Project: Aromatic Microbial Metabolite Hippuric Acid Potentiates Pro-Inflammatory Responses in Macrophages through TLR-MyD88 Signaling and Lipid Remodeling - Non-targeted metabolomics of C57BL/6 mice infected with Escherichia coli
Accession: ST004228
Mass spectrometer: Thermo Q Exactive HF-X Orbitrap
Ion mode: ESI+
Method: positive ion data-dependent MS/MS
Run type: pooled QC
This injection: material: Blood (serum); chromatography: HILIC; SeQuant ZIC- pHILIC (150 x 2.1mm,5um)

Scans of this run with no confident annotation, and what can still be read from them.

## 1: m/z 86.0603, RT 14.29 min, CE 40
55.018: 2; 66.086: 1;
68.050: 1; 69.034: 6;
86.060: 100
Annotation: C4H8NO+; most likely C4H7NO as [M+H]+. No structure assigned.
Peaks: 86.060 = C4H8NO+ (precursor); 69.034 = C4H5O+ (loss of NH3); 68.050 = C4H6N+ (loss of H2O); 55.018 = C3H3O+ (loss of CH5N)

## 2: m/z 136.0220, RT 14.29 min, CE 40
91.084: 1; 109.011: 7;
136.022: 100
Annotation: Composition C7H6NS+; not identified further. A better scan would help confirm this.
Peaks: 136.022 = C7H6NS+ (precursor); 109.011 = C6H5S+ (loss of HCN)

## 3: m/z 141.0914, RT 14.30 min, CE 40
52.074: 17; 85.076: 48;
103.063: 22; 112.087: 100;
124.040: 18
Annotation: Ion formula probably C8H13O2+. The spectrum may be mixed.
